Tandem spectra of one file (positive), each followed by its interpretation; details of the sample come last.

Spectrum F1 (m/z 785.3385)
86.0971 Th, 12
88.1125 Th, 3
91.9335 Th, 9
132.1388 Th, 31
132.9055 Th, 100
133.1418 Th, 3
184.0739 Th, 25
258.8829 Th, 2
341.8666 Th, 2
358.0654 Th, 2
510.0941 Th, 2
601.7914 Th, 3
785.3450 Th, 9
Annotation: By mass alone: 132.1388 C7H18NO+, 86.0971 C5H12N+. Retention 546 s.

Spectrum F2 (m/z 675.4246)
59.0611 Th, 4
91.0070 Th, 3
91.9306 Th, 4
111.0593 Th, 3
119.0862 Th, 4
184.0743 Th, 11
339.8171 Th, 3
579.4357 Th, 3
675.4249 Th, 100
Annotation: By mass alone: 119.0862 C9H11+, 59.0611 C2H7N2+. Retention 542 s.

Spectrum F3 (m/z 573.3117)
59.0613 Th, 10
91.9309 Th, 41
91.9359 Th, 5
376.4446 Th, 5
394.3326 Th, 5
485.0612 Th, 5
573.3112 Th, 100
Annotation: Tentative composition C34H47NaO4P+. Another ion of the same compound would help confirm this. Retention 554 s.

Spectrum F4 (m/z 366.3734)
57.0708 Th, 4
69.0708 Th, 3
80.9485 Th, 3
83.0862 Th, 4 = C6H11+
88.0765 Th, 17 = C4H10NO+
88.1129 Th, 66 = C5H14N+
89.1165 Th, 3
91.9323 Th, 20
102.0917 Th, 3
279.0937 Th, 5
284.2956 Th, 100 = C18H38NO+
285.3001 Th, 11
326.3427 Th, 8 = C21H44NO+
366.3741 Th, 100 = precursor
Annotation: C24H48NO+; most likely C24H47NO as [M+H]+. No structure assigned. (p = 0.74). Retention 549 s.
Possible structures for C24H47NO [M+H]+ (probability): N-cyclohexyloctadecanamide, CCCCCCCCCCCCCCCCCC(=O)NC1CCCCC1, p=0.30; amylamine-C19:1, CCCCCCCCC=CCCCCCCCCC(=O)NCCCCC, p=0.04; none of these, p=0.66

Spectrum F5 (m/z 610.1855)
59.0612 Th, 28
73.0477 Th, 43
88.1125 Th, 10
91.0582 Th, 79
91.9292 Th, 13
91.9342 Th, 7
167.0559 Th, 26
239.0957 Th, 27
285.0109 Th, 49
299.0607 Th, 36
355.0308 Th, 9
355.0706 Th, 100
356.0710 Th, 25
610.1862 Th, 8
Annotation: Likely siloxane background ion. (p = 0.95). Retention 575 s.

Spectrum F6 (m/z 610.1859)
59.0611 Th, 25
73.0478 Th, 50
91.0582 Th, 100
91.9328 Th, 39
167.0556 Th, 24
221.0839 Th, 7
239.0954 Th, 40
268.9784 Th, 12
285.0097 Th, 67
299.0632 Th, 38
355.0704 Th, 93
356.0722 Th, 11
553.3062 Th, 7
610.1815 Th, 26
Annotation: Likely siloxane background ion. (p = 0.95). Retention 534 s.

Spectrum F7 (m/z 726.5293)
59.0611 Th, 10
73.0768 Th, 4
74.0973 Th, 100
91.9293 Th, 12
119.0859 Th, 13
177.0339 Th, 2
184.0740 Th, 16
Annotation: By mass alone: 119.0859 C9H11+, 74.0973 C4H12N+, 59.0611 C2H7N2+. Retention 545 s.

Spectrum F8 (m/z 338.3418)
55.0552 Th, 7 = C4H7+
57.0709 Th, 9 = C4H9+
59.0612 Th, 26
60.0816 Th, 10 = C3H10N+
69.0707 Th, 9 = C5H9+
83.0861 Th, 18 = C6H11+
86.0607 Th, 20 = C4H8NO+
91.9311 Th, 34
95.0861 Th, 6 = C7H11+
97.1018 Th, 8 = C7H13+
103.0762 Th, 8
135.1175 Th, 5 = C10H15+
321.3147 Th, 6 = C22H41O+
338.3428 Th, 100 = precursor
Annotation: C22H44NO+; most likely C22H43NO as [M+H]+. No structure assigned. (p = 0.77). Retention 546 s.

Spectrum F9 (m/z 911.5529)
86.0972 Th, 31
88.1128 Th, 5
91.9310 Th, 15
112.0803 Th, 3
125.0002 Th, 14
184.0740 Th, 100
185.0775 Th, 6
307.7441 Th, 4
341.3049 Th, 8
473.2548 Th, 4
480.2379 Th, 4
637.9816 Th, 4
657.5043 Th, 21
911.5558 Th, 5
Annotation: By mass alone: 88.1128 C5H14N+, 86.0972 C5H12N+. Retention 568 s.

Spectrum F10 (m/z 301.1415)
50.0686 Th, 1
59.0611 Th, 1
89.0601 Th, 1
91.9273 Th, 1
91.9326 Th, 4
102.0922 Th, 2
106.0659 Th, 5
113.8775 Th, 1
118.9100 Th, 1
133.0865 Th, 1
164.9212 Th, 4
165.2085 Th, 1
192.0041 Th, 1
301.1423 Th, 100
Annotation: By mass alone: 106.0659 C7H8N+, 89.0601 C4H9O2+, 59.0611 C2H7N2+. Often a marker: 89.0601 (polyethylene glycol unit); isomers are possible. Retention 553 s.

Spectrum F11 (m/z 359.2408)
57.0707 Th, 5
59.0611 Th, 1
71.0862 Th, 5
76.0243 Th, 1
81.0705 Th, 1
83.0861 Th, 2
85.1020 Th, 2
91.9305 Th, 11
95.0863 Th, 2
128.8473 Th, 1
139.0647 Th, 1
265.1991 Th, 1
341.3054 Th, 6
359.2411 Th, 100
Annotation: The ion is C17H36NaO6+. Another ion of the same compound would help confirm this. Retention 559 s.

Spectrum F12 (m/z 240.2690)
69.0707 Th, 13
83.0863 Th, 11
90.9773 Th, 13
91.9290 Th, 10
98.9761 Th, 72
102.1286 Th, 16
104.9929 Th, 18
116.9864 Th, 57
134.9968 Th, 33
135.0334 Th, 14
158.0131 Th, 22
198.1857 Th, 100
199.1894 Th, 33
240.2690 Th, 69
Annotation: The ion is C16H34N+. A better scan would help confirm this. Some main peaks are unassigned, so the spectrum may be mixed. Retention 572 s.

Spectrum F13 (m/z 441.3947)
57.0707 Th, 37 = C4H9+
59.0613 Th, 100
71.0864 Th, 60 = C5H11+
83.0500 Th, 5 = C5H7O+
85.1019 Th, 26 = C6H13+
87.0448 Th, 5 = C4H7O2+
88.1127 Th, 6
91.9323 Th, 5
101.0604 Th, 46 = C5H9O2+
102.1283 Th, 6
111.0448 Th, 43 = C6H7O2+
129.0553 Th, 41 = C6H9O3+
147.0657 Th, 32 = C6H11O4+
241.1806 Th, 5 = C14H25O3+
Annotation: C27H53O4+; most likely C27H52O4 as [M+H]+. No structure assigned. (p = 0.90). Retention 575 s.
Possible structures for C27H52O4 [M+H]+ (probability): CCCCCCCCCCCCCOC(=O)CCCCC(=O)OCCCCCCCC (in silico), p=0.14; none of these, p=0.86

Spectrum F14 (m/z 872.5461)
86.0972 Th, 21 = C5H12N+
91.9285 Th, 9
91.9346 Th, 5
124.9999 Th, 11
184.0738 Th, 100
872.5439 Th, 8 = precursor
Annotation: Tentative composition C47H80NNaO10P+. Another ion of the same compound would help confirm this. (p = 0.67). Retention 567 s.

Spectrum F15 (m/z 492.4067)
59.0613 Th, 48
60.0816 Th, 6 = C3H10N+
88.1128 Th, 13 = C5H14N+
102.1284 Th, 100 = C6H16N+
Annotation: Tentative composition C30H54NO4+. (p = 0.65). Retention 567 s.

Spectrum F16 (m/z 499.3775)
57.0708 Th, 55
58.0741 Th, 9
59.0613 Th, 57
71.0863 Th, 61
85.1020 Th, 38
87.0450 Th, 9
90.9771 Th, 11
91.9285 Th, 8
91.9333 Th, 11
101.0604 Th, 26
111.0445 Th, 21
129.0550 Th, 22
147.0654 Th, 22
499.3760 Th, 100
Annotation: By mass alone: 87.0450 C4H7O2+, 85.1020 C6H13+, 71.0863 C5H11+, 59.0613 C2H7N2+, 57.0708 C4H9+. Retention 535 s.

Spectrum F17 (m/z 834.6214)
60.0816 Th, 2
71.0734 Th, 2
86.0971 Th, 22 = C5H12N+
89.0606 Th, 3
91.9303 Th, 14
125.0000 Th, 8 = C2H6O4P+
184.0739 Th, 100 = C5H15NO4P+
615.4929 Th, 6
616.4981 Th, 2
731.7086 Th, 2
Annotation: C45H89NO10P+; most likely C45H88NO10P as [M+H]+. No structure assigned. Class: Glycerophospholipids. (p = 0.80). Retention 557 s.

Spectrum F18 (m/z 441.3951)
55.0551 Th, 9 = C4H7+
57.0706 Th, 35 = C4H9+
59.0614 Th, 100
71.0864 Th, 70 = C5H11+
85.1018 Th, 13 = C6H13+
87.0446 Th, 8 = C4H7O2+
91.9300 Th, 10
101.0603 Th, 66 = C5H9O2+
111.0446 Th, 45 = C6H7O2+
129.0553 Th, 71 = C6H9O3+
133.0863 Th, 8
147.0655 Th, 44 = C6H11O4+
241.1801 Th, 7 = C14H25O3+
311.2574 Th, 8
Annotation: C27H53O4+; most likely C27H52O4 as [M+H]+. No structure assigned. (p = 0.89). Retention 531 s.
Possible structures for C27H52O4 [M+H]+ (probability): CCCCCCCCCCCCCOC(=O)CCCCC(=O)OCCCCCCCC (in silico), p=0.14; none of these, p=0.86

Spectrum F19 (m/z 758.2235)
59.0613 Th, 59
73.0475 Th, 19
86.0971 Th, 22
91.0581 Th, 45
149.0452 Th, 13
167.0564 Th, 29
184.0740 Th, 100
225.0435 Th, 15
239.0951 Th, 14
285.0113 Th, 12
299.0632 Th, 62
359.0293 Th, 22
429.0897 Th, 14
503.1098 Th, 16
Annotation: Likely siloxane background ion. A better scan would help confirm this. (p = 0.93). Retention 573 s.

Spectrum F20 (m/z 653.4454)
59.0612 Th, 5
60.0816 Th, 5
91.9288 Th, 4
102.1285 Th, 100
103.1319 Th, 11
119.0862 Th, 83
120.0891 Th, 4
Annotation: By mass alone: 119.0862 C9H11+, 102.1285 C6H16N+. Retention 552 s.

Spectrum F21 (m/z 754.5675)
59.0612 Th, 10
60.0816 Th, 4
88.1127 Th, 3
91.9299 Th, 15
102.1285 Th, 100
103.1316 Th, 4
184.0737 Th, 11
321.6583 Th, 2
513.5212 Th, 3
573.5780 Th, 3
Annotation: By mass alone: 102.1285 C6H16N+, 59.0612 C2H7N2+. Retention 552 s.

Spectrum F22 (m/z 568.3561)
57.0707 Th, 21 = C4H9+
59.0612 Th, 53
73.0293 Th, 10
89.0602 Th, 9
91.9303 Th, 8
104.1074 Th, 5
327.0793 Th, 77 = C18H16O4P+
383.1413 Th, 53 = C22H24O4P+
439.2040 Th, 100 = C26H32O4P+
440.2064 Th, 11
495.2635 Th, 48
496.2745 Th, 6
551.3312 Th, 84 = C34H48O4P+
552.3309 Th, 20 = C33H47NO4P+
Annotation: C34H51NO4P+; most likely C34H47O4P as [M+NH4]+. No structure assigned. Class: Organic phosphoric acids and derivatives. (p = 0.89). Retention 555 s.
Possible structures for C34H47O4P [M+NH4]+ (probability): bis(2,4-ditert-butylphenyl) phenyl phosphate, CC(C)(C)c1ccc(OP(=O)(Oc2ccccc2)Oc2ccc(C(C)(C)C)cc2C(C)(C)C)c(C(C)(C)C)c1, p=0.44; CC(C)(C)c1ccc(OP(=O)(Oc2ccc(C(C)(C)C)cc2)Oc2ccc(C(C)(C)C)cc2C(C)(C)C)cc1 (in silico), p=0.04; none of these, p=0.52

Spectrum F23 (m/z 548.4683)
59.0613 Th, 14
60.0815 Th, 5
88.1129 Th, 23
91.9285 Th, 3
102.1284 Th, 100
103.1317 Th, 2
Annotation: By mass alone: 102.1284 C6H16N+, 88.1129 C5H14N+, 60.0815 C3H10N+, 59.0613 C2H7N2+. Retention 567 s.

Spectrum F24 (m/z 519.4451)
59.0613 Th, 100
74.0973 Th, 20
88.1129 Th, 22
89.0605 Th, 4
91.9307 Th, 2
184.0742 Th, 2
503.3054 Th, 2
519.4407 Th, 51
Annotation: By mass alone: 88.1129 C5H14N+, 74.0973 C4H12N+, 59.0613 C2H7N2+. Retention 560 s.

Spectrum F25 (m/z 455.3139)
57.0708 Th, 6 = C4H9+
59.0613 Th, 8
71.0864 Th, 6 = C5H11+
85.1017 Th, 6 = C6H13+
88.1127 Th, 14
91.9304 Th, 6
101.0604 Th, 5 = C5H9O2+
111.0450 Th, 6 = C6H7O2+
301.1430 Th, 6 = C16H22NaO4+
413.2676 Th, 100 = C24H38NaO4+
414.2707 Th, 59
415.2739 Th, 5
424.3881 Th, 4
455.3150 Th, 27 = precursor
Annotation: Tentative composition C27H44NaO4+. (p = 0.58). Retention 546 s.
Possible structures for C27H44O4 [M+Na]+ (probability): 1-O-hexadecyl 2-O-propan-2-yl benzene-1,2-dicarboxylate, CCCCCCCCCCCCCCCCOC(=O)c1ccccc1C(=O)OC(C)C, p=0.29; none of these, p=0.71

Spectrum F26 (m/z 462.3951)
57.0708 Th, 8 = C4H9+
59.0613 Th, 27
69.0707 Th, 10 = C5H9+
71.0864 Th, 9 = C5H11+
83.0861 Th, 8 = C6H11+
88.1128 Th, 10 = C5H14N+
91.9322 Th, 8
139.0755 Th, 14 = C8H11O2+
154.0866 Th, 46 = C8H12NO2+
180.1025 Th, 19 = C10H14NO2+
182.0818 Th, 15 = C9H12NO3+
444.3848 Th, 100 = C29H50NO2+
445.3872 Th, 25
462.3954 Th, 65 = precursor
Annotation: The ion is C29H52NO3+. A better scan would help confirm this. (p = 0.90). Retention 553 s.

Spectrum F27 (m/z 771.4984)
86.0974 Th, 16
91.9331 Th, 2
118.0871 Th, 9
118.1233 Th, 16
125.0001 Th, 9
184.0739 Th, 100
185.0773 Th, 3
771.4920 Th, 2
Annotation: By mass alone: 118.1233 C6H16NO+, 118.0871 C5H12NO2+, 86.0974 C5H12N+. Retention 544 s.

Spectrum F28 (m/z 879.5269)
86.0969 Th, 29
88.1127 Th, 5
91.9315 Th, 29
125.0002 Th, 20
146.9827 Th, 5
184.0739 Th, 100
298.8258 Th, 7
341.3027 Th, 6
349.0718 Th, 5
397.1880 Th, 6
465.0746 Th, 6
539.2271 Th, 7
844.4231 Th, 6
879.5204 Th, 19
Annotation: By mass alone: 88.1127 C5H14N+, 86.0969 C5H12N+. Retention 561 s.

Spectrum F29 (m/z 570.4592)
59.0614 Th, 100
73.0293 Th, 5 = C3H5O2+
81.0242 Th, 4
87.1128 Th, 4
88.1127 Th, 19
89.0605 Th, 53 = C4H9O2+
91.9297 Th, 5
102.1281 Th, 4
133.0863 Th, 29 = C6H13O3+
176.1352 Th, 4
177.1131 Th, 6 = C8H17O4+
371.2290 Th, 25 = C16H35O9+
406.0243 Th, 6
570.4588 Th, 5 = precursor
Annotation: Tentative composition C29H64NO9+. The call may need more than this one scan. (p = 0.59). Retention 570 s.

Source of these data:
Species: Homo sapiens
Acquired on: Q-Exactive
Preparation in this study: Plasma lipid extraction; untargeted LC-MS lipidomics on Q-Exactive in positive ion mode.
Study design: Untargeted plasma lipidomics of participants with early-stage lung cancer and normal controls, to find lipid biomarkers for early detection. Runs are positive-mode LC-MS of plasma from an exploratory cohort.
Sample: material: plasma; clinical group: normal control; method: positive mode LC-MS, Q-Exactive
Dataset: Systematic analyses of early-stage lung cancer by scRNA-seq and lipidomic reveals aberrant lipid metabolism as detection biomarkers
